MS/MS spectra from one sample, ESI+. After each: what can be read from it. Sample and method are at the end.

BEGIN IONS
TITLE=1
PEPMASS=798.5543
184.0709 100
740.4908 25
613.4716 23
95.0803 16
301.0578 15
162.9516 15
796.5305 15
652.4888 13 C34H71NO8P+
723.4800 13 C37H72O11P+
760.5145 13
END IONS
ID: Best ion formula, uncertain: C40H81NO12P+. The call may need more than this one scan. Estimated probability 0.61. Retention time: 489 s.

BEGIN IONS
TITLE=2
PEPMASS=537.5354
282.2779 100 C18H36NO+
281.2943 30 C18H37N2+
299.3047 29 C18H39N2O+
283.2795 13
310.3145 7
266.2728 7
163.1296 6
255.3126 6
264.2743 6
64.9201 6
END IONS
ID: Ion C34H69N2O2+, likely [M+H]+ of C34H68N2O2; structure open. Estimated probability 0.79. Retention time: 634 s.
Structure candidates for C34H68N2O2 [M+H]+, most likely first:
- N-[2-(hexadecanoylamino)ethyl]hexadecanamide, CCCCCCCCCCCCCCCC(=O)NCCNC(=O)CCCCCCCCCCCCCCC 0.38
- 2-hexyl-N-[2-(2-hexyldecanoylamino)ethyl]decanamide, CCCCCCCCC(CCCCCC)C(=O)NCCNC(=O)C(CCCCCC)CCCCCCCC 0.04
- none of these 0.58

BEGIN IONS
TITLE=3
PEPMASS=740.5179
603.5351 100 C39H71O4+
184.0711 83
120.9584 20
601.5199 19 C39H69O4+
186.0732 17
306.2745 16
738.4866 16
185.0706 15
736.5643 15
164.0056 15
END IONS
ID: Best ion formula, uncertain: C41H75NO8P+. Likely class: Glycerophospholipids. Estimated probability 0.74. Retention time: 511 s.

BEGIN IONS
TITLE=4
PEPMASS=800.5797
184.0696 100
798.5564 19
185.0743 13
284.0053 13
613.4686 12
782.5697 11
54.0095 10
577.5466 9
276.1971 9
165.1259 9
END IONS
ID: Best ion formula, uncertain: C44H83NO9P+. Retention time: 613 s.

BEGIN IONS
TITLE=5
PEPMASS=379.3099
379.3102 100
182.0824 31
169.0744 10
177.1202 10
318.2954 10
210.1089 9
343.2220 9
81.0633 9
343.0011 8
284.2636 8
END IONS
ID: Best ion formula, uncertain: C24H40N2Na+. This scan alone may not settle the call. Retention time: 475 s.

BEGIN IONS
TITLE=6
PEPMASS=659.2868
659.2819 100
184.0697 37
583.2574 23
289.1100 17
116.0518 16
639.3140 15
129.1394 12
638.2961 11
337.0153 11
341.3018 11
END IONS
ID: Not annotated. Retention time: 522 s.

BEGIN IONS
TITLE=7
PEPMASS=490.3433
361.1924 100 C23H25N2O2+
417.2518 46 C27H33N2O2+
305.1302 28
362.1947 26
473.3161 12 C31H41N2O2+
249.0610 10
306.1325 9
457.4879 7
418.2619 6
118.0997 6
END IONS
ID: Best ion formula, uncertain: C31H44N3O2+. Estimated probability 0.90. Retention time: 587 s.

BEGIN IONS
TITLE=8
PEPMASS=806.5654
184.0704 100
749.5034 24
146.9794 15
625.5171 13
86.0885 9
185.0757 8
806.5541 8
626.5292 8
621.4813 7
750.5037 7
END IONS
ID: Best ion formula, uncertain: C46H81NO8P+. Retention time: 528 s.

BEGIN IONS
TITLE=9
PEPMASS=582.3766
397.3647 100 C25H49O3+
439.3776 28 C27H51O4+
98.9780 25
398.3717 24
440.3783 23
184.0709 21
521.2955 17
155.0031 16
127.1063 14
210.0916 14 C14H12NO+
END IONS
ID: Best ion formula, uncertain: C28H57NO9P+. Likely class: Glycerophospholipids. Estimated probability 0.57. Retention time: 530 s.

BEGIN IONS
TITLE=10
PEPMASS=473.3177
305.1295 100 C17H22O3P+
361.1925 98 C21H30O3P+
249.0641 47
362.1921 33
306.1361 22
417.2563 17 C25H38O3P+
407.8766 16
418.2503 16
121.0976 13
471.3294 13
END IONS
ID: Ion C29H46O3P+, likely [M+H]+ of C29H45O3P; structure open. Likely class: Benzene and substituted derivatives. This scan alone may not settle the call. Estimated probability 0.86. Retention time: 587 s.
Structure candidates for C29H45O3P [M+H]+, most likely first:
- bis(2,4-ditert-butylphenyl) methyl phosphite, COP(Oc1ccc(C(C)(C)C)cc1C(C)(C)C)Oc1ccc(C(C)(C)C)cc1C(C)(C)C 0.24
- CC(C)(C)c1ccc(OP(C)(=O)Oc2ccc(C(C)(C)C)cc2C(C)(C)C)c(C(C)(C)C)c1 0.07
- Cc1cc(C(C)(C)C)c(OP(O)Oc2ccc(C(C)(C)C)cc2C(C)(C)C)c(C(C)(C)C)c1 0.03
- none of these 0.66

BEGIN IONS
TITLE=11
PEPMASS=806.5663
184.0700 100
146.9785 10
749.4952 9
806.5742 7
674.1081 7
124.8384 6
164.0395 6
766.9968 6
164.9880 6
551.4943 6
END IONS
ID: Composition C46H81NO8P+; not identified further. Retention time: 482 s.

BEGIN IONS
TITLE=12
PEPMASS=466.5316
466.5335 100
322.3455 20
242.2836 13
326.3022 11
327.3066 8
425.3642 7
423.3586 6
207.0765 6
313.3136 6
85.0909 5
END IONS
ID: Best ion formula, uncertain: C32H68N+. This scan alone may not settle the call. Retention time: 615 s.

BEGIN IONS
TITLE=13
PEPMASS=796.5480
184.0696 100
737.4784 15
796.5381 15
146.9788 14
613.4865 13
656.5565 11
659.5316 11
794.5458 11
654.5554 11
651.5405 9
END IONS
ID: Best ion formula, uncertain: C44H79NO9P+. Retention time: 579 s.

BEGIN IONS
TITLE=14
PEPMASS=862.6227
264.2659 100 C18H34N+
520.5074 78 C34H66NO2+
521.5120 46
265.2685 26
782.5649 26 C40H80NO13+
193.0983 24
780.5364 21
845.6110 19
522.5099 19
603.5396 17
END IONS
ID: Likely the lipid Hex2Cer 34:1;O2 (C46H87NO13, [M+H]+). Estimated probability 0.86. Retention time: 623 s.

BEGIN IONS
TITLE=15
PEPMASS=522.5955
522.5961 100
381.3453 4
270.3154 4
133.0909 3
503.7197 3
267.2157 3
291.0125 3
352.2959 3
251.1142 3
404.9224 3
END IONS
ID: Best ion formula, uncertain: C36H76N+. This scan alone may not settle the call. Retention time: 616 s.

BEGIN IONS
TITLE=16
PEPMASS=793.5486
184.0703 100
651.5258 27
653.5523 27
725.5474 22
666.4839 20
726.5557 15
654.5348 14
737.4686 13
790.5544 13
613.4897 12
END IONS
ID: Best ion formula, uncertain: C44H78N2O8P+. This scan alone may not settle the call. Retention time: 601 s.

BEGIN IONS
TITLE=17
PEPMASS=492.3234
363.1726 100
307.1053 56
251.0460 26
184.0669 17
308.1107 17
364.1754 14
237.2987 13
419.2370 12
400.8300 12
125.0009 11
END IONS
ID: Best ion formula, uncertain: C28H47NO4P+. Another ion of the same compound would help confirm this. Retention time: 500 s.

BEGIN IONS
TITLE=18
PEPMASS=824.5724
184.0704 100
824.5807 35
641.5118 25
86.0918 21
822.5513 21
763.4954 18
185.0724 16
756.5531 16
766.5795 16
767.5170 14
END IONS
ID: Best ion formula, uncertain: C46H83NO9P+. This scan alone may not settle the call. Retention time: 537 s.

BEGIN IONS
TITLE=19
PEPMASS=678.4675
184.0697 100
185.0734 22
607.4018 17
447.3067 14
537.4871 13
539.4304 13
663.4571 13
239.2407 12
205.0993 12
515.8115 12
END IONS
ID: Best ion formula, uncertain: C35H69NO9P+. This scan alone may not settle the call. Retention time: 515 s.

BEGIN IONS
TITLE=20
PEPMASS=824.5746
184.0708 100
639.4940 40
782.5620 38 C44H81NO8P+
643.5276 29 C41H71O5+
821.6083 27
765.5238 26
287.0050 24
688.7313 24
763.4902 24
428.3532 22 C28H46NO2+
END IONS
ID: A weak lead: PC 38:5;O, C46H82NO9P, [M+H]+. This scan alone may not settle the call. Estimated probability 0.69. Retention time: 572 s.

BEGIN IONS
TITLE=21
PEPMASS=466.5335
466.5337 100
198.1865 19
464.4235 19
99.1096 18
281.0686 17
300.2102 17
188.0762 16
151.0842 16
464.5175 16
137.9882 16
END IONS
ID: Best ion formula, uncertain: C32H68N+. This scan alone may not settle the call. Much of the strong signal is not assigned to this ion. Retention time: 589 s.

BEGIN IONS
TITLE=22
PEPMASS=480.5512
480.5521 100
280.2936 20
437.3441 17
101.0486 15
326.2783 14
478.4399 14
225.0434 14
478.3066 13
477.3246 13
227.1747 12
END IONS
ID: Best ion formula, uncertain: C33H70N+. This scan alone may not settle the call. Much of the strong signal is not assigned to this ion. Retention time: 611 s.

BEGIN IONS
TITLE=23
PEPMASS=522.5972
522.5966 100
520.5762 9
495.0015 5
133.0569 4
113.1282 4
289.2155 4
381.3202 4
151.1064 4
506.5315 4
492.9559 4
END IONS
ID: Best ion formula, uncertain: C36H76N+. Retention time: 583 s.

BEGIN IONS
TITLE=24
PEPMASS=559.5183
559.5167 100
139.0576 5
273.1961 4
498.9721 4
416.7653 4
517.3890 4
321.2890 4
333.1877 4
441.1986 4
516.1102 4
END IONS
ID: Best ion formula, uncertain: C34H68N2NaO2+. Another ion of the same compound would help confirm this. Retention time: 634 s.

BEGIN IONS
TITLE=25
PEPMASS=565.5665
282.2781 100 C18H36NO+
310.3088 75 C20H40NO+
327.3385 44 C20H43N2O+
311.3100 34
299.3078 27
283.2804 27
281.2964 20 C18H37N2+
309.3201 17
562.0696 15
95.0824 14
END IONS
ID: Best ion formula, uncertain: C36H73N2O2+. Estimated probability 0.57. Retention time: 630 s.
Structure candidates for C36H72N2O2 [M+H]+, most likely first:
- N-[2-(hexadecanoylamino)ethyl]octadecanamide, CCCCCCCCCCCCCCCCCC(=O)NCCNC(=O)CCCCCCCCCCCCCCC 0.37
- N-[4-(hexadecanoylamino)butyl]hexadecanamide, CCCCCCCCCCCCCCCC(=O)NCCCCNC(=O)CCCCCCCCCCCCCCC 0.05
- none of these 0.58

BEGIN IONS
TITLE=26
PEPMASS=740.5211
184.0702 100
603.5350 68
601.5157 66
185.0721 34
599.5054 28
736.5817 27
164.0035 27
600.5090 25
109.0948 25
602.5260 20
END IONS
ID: Best ion formula, uncertain: C41H75NO8P+. Retention time: 533 s.

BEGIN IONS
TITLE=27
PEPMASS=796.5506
184.0716 100
737.4717 69 C41H70O9P+
635.5150 50 C39H72O4P+
613.4791 44
617.5143 40
738.4714 30 C40H69NO9P+
535.4355 28 C33H59O5+
614.4823 27
495.4048 26 C30H55O5+
796.5463 25 C44H79NO9P+ precursor
END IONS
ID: A weak lead: PC 36:5;O, C44H78NO9P, [M+H]+. This scan alone may not settle the call. Estimated probability 0.68. Retention time: 513 s.

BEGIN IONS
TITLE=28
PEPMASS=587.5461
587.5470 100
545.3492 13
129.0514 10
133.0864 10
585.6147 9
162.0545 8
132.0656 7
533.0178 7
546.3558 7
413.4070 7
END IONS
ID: Best ion formula, uncertain: C36H72N2NaO2+. Another ion of the same compound would help confirm this. Retention time: 624 s.

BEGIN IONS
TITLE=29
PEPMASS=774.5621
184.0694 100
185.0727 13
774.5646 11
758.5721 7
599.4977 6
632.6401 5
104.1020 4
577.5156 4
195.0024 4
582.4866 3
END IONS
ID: Best ion formula, uncertain: C42H81NO9P+. Retention time: 494 s.

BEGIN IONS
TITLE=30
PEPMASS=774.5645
184.0709 100
185.0740 19
629.5402 10
761.5807 6
599.4998 5 C39H67O4+
724.4988 5
772.5074 5
495.4168 4 C27H60O5P+
113.0731 4
194.9998 4
END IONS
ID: Best ion formula, uncertain: C42H81NO9P+. Likely class: Glycerophospholipids. Estimated probability 0.81. Retention time: 571 s.

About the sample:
Source given for the study: Homo sapiens
MS platform: maXis
Preparation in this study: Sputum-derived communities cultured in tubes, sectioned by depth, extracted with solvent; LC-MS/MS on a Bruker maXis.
Treatment: untreated
Material: sputum culture section
Data set: 3D WinCF Tubes
Keywords: cystic fibrosis
